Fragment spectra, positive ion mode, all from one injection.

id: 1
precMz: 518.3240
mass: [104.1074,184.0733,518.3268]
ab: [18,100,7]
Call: C26H49NO7P+; most likely C26H48NO7P as [M+H]+. No structure assigned. Likely class: Glycerophospholipids.
Peaks: 104.1074 = C5H14NO+ | 518.3268 = C26H49NO7P+ (precursor)

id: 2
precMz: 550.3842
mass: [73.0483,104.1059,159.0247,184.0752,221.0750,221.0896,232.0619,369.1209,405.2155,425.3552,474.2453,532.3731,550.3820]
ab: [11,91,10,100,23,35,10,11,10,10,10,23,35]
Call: Probably LPC 20:1, C28H56NO7P, as [M+H]+.
Peaks: 104.1059 = C5H14NO+ | 532.3731 = C28H55NO6P+ (H2O lost) | 550.3820 = C28H57NO7P+ (precursor)

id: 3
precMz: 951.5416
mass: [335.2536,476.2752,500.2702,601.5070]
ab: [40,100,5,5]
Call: Probably LPE 18:3, C23H42NO7P, as [2M+H]+. This ion alone may not settle the call.
Peaks: 335.2536 = C16H35N2O5+

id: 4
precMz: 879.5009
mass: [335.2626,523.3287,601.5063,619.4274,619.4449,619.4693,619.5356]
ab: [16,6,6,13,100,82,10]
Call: A weak lead: PI 38:8, C47H75O13P, [M+H]+.

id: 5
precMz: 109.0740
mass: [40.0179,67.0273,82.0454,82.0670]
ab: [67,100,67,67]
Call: Ion formula probably C4H10N2Na+.
Peaks: 40.0179 = C2H2N+ (C2H8NNa lost)
Ranked candidates for C4H10N2 [M+Na]+: Piperazine, C1CNCCN1, p=0.26 | none of these, p=0.74

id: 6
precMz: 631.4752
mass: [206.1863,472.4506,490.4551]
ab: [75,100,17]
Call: Probably PE-Cer 32:2;O2, C34H67N2O6P, as [M+H]+.
Peaks: 472.4506 = C32H58NO+

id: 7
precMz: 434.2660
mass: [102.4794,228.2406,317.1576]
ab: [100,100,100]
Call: Ion formula C21H41NO6P+; adduct and structure open. This ion alone may not settle the call. Some main peaks are unassigned, so the spectrum may be mixed.

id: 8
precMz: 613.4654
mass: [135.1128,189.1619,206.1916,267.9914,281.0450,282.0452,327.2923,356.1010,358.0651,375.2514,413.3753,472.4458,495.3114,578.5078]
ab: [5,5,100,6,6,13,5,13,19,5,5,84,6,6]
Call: Ion formula probably C34H66N2O5P+. This ion alone may not settle the call.
Peaks: 135.1128 = C5H15N2O2+ | 189.1619 = C14H21+ | 206.1916 = C14H24N+ | 472.4458 = C32H58NO+

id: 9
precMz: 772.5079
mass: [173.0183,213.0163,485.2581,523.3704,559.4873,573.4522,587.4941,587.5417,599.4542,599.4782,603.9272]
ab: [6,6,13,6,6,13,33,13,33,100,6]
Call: Ion formula probably C41H75NO10P+.
Peaks: 587.5417 = C39H71O3+ | 599.4782 = C35H68O5P+

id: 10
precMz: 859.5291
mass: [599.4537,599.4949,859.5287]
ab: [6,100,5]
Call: C45H80O13P+; most likely C45H79O13P as [M+H]+. No structure assigned.

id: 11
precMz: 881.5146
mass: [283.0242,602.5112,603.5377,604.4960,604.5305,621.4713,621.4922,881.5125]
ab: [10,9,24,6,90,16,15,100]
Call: Probably PI 36:4, C45H79O13P, as [M+Na]+. This ion alone may not settle the call.

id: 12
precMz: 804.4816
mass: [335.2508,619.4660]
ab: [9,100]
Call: Ion formula probably C44H71NO10P+.

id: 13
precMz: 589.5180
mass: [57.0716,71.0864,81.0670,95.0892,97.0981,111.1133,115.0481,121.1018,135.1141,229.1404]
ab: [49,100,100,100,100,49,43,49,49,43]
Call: Ion formula probably C38H69O4+.

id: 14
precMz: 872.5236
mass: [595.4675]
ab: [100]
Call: Probably PI 36:6, C45H75O13P, as [M+NH4]+.

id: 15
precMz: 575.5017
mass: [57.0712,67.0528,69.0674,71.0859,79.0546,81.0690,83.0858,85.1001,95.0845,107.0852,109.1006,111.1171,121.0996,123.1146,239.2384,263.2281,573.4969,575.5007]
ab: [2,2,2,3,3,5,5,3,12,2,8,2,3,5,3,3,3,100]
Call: C37H67O4+; most likely C37H68O5 as [M+H-H2O]+. No structure assigned.
Peaks: 57.0712 = C4H9+ | 67.0528 = C5H7+ | 71.0859 = C5H11+ | 79.0546 = C6H7+ | 81.0690 = C6H9+ | 83.0858 = C6H11+ | 85.1001 = C6H13+ | 95.0845 = C7H11+ | 107.0852 = C8H11+ | 109.1006 = C8H13+ | 111.1171 = C8H15+ | 121.0996 = C9H13+ | 239.2384 = C16H31O+

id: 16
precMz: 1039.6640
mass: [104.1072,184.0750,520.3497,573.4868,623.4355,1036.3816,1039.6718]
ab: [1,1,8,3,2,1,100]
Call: Ion formula probably C52H101N2O14P2+. This ion alone may not settle the call.

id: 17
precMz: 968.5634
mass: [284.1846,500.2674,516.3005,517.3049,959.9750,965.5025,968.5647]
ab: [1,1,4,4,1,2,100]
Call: Ion formula probably C46H88N3O14P2+. This ion alone may not settle the call.

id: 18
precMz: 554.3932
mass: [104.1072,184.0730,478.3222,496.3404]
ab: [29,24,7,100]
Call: Ion formula probably C26H57N3O7P+. A better scan would help confirm this.
Peaks: 104.1072 = C5H14NO+ | 496.3404 = C24H51NO7P+ (C2H6N2 lost)

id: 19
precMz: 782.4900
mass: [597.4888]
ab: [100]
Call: Ion formula probably C42H73NO10P+.

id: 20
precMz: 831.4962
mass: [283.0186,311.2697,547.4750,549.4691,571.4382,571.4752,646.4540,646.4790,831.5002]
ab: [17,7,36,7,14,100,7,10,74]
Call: A weak lead: PI 34:4, C43H75O13P, [M+H]+. A better scan would help confirm this.
Peaks: 283.0186 = C8H12O9P+ | 311.2697 = C23H35+ | 547.4750 = C35H63O4+ | 571.4752 = C37H63O4+ | 831.5002 = C43H76O13P+ (precursor)

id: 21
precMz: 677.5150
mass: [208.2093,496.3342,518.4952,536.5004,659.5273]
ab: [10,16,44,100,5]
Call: A weak lead: PE-Cer 34:1;O3, C36H73N2O7P, [M+H]+.
Peaks: 496.3342 = C24H51NO7P+ | 518.4952 = C34H64NO2+ | 536.5004 = C34H66NO3+

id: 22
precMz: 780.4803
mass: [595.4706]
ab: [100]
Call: Ion formula probably C42H71NO10P+.

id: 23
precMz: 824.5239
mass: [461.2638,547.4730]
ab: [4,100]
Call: C41H79NO13P+; most likely C41H75O13P as [M+NH4]+. No structure assigned.
Peaks: 547.4730 = C35H63O4+

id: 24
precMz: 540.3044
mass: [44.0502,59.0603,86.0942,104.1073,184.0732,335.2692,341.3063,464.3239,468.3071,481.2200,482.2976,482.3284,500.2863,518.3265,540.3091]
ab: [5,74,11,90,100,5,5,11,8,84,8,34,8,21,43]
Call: Ion formula probably C26H48NNaO7P+. A better scan would help confirm this.

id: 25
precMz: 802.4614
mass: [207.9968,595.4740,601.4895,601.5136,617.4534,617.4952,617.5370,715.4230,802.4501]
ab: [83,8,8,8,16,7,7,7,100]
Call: A weak lead: PS 36:6, C42H70NO10P, [M+Na]+. This ion alone may not settle the call.
Peaks: 617.4952 = C40H66NaO3+
